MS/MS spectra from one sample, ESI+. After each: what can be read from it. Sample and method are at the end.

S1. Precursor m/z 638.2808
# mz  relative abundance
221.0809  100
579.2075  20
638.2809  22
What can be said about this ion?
Mass differences fit C3H9N to 579.2075. Ranked ion formulas (unconfirmed): C31H44NO13+, score 0.84. The first would be C31H40O13 as [M+NH4]+. Under C31H44NO13+: fragments: 579.2075 C28H35O13+, 221.0809 C12H13O4+. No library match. RT = 117 s

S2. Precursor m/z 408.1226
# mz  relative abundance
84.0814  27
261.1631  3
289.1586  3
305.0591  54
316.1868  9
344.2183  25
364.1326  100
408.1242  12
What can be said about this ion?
Mass differences fit CO2 to 364.1326. Ranked ion formulas (unconfirmed): C18H22N3O6S+, score 0.59. The first would be C18H21N3O6S as [M+H]+. Under C18H22N3O6S+: fragment formulas: 364.1326 C17H22N3O4S+, 305.0591 C14H13N2O4S+, 84.0814 C5H10N+. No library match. RT = 117 s

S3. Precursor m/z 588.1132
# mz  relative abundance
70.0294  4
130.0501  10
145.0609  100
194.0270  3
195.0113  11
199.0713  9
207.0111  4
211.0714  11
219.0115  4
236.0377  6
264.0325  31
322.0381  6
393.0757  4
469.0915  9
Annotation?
Ion formula probably C22H26N3O14S+. Confidence 0.53. RT = 118 s.
Annotated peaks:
469.0915 = C19H21N2O10S+
322.0381 = C14H12NO6S+
264.0325 = C12H10NO4S+
236.0377 = C11H10NO3S+
211.0714 = C9H11N2O4+
207.0111 = C10H7O3S+
199.0713 = C8H11N2O4+
195.0113 = C9H7O3S+
145.0609 = C5H9N2O3+
130.0501 = C5H8NO3+
70.0294 = C3H4NO+

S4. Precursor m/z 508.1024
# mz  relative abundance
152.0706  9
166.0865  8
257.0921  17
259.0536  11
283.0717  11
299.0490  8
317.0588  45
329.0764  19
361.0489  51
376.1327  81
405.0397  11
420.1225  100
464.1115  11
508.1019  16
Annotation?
Small ions: 166.0865 C9H12NO2+, 152.0706 C8H10NO2+. No confident formula. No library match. RT = 118 s

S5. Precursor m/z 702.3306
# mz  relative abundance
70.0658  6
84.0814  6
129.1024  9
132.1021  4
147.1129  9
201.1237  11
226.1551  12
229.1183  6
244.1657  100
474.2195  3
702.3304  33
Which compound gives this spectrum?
Small ions: 147.1129 C6H15N2O2+, 129.1024 C6H13N2O+. No confident formula. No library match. RT = 137 s

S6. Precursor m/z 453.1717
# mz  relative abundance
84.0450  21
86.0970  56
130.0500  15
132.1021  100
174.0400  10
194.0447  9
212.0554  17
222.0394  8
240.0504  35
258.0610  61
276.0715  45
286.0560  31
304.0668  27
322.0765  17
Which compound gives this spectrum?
Ion formula probably C17H29N2O12+. Class: Carboxylic acids and derivatives. Confidence 0.70. RT = 137 s.
Annotated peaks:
322.0765 = C11H16NO10+
304.0668 = C11H14NO9+
276.0715 = C10H14NO8+
258.0610 = C10H12NO7+
240.0504 = C10H10NO6+
222.0394 = C10H8NO5+
212.0554 = C9H10NO5+
194.0447 = C9H8NO4+
174.0400 = C6H8NO5+
132.1021 = C6H14NO2+
130.0500 = C5H8NO3+
86.0970 = C5H12N+
84.0450 = C4H6NO+

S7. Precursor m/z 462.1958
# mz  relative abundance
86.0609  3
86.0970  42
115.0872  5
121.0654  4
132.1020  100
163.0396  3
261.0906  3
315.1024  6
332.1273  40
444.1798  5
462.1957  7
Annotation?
Ion formula probably C20H32NO11+. Confidence 0.57. RT = 137 s.
Annotated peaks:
462.1957 = C20H32NO11+ (precursor)
132.1020 = C6H14NO2+
86.0970 = C5H12N+

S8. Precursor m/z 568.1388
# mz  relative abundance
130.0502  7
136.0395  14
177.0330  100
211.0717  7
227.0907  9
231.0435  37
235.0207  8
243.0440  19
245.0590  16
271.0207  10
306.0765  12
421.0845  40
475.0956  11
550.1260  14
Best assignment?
Ion formula probably C19H30N5O11S2+. This ion alone may not settle the call. Confidence 0.70. RT = 139 s.
Annotated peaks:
475.0956 = C17H23N4O8S2+
245.0590 = C9H13N2O4S+
211.0717 = C9H11N2O4+
136.0395 = C7H6NO2+
130.0502 = C5H8NO3+

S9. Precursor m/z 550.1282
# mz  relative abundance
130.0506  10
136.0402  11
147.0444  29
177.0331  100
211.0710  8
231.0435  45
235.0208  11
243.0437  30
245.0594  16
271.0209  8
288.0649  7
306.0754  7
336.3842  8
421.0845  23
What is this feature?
Ion C19H28N5O10S2+, likely [M+H]+ of C19H27N5O10S2; structure open. Confidence 0.78. RT = 139 s.
Annotated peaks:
421.0845 = C14H21N4O7S2+
306.0754 = C10H16N3O6S+
288.0649 = C10H14N3O5S+
211.0710 = C9H11N2O4+
147.0444 = C9H7O2+
136.0402 = C7H6NO2+
130.0506 = C5H8NO3+

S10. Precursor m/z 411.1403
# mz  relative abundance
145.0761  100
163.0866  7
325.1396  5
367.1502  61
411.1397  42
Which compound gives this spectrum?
Mass differences fit CO2 to 367.1502. Small ions: 163.0866 C9H11N2O+, 145.0761 C9H9N2+. Ranked ion formulas (unconfirmed): C18H23N2O9+, score 0.40. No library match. RT = 141 s

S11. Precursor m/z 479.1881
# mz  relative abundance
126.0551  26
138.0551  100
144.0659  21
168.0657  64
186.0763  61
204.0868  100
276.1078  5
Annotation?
[M+H-H2O]+ of C19H32N2O13; probably (NAG)(NAM)-None, CC(=O)NC1C(OC2C(CO)OC(O)C(NC(C)=O)C2OC(C)C(=O)O)OC(CO)C(O)C1O or a near isomer. Confidence 0.82. RT = 141 s.
Candidates, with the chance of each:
(NAG)(NAM)-None, CC(=O)NC1C(OC2C(CO)OC(O)C(NC(C)=O)C2OC(C)C(=O)O)OC(CO)C(O)C1O as [M+H-H2O]+ (48%)
(NAG)(anNAM)-None, CC(=O)NC1C(OC2C3COC(O3)C(NC(C)=O)C2OC(C)C(=O)O)OC(CO)C(O)C1O as [M+H]+ (7%)
beta-MurNAc-(1->4)-GlcpNAc, CC(=O)NC1C(O)OC(CO)C(OC2OC(CO)C(O)C(OC(C)C(=O)O)C2NC(C)=O)C1O as [M+H-H2O]+ (7%)
CC(=O)NC1C(OC(=O)C(C)OC2C(O)C(CO)OC(O)C2NC(C)=O)OC(CO)C(O)C1O as [M+H-H2O]+ (3%)
something else (35%)
Annotated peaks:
276.1078 = C11H18NO7+
204.0868 = C8H14NO5+
186.0763 = C8H12NO4+
168.0657 = C8H10NO3+
144.0659 = C6H10NO3+
138.0551 = C7H8NO2+
126.0551 = C6H8NO2+

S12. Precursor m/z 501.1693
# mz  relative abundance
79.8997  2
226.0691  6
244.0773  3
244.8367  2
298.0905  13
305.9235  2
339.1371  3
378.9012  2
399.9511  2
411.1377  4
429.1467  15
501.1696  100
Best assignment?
Composition C19H30N2NaO12+; not identified further. RT = 142 s

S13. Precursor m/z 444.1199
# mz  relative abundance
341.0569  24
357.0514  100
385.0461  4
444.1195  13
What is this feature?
No confident formula. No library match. RT = 142 s

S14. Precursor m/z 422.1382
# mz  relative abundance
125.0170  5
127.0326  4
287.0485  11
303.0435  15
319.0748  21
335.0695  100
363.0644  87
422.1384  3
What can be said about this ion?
Mass differences fit C3H9N to 363.0644. Ranked ion formulas (unconfirmed): C19H24N3O6S+, score 0.82. The first would be C19H23N3O6S as [M+H]+. Under C19H24N3O6S+: fragments: 363.0644 C16H15N2O6S+, 335.0695 C15H15N2O5S+, 319.0748 C15H15N2O4S+, 303.0435 C14H11N2O4S+, 287.0485 C14H11N2O3S+, 125.0170 C5H5N2S+. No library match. RT = 142 s

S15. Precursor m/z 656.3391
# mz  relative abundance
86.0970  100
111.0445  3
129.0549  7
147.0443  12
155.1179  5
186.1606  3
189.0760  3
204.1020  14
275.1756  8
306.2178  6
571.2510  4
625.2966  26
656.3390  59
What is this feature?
Mass differences fit CH5N to 625.2966. Small ions: 129.0549 C6H9O3+, 86.0970 C5H12N+. No confident formula. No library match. RT = 142 s

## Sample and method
Species named by the depositors: Viridiplantae
Instrument: Orbitrap Fusion
Setting: botanical garden, adult live plants
Study: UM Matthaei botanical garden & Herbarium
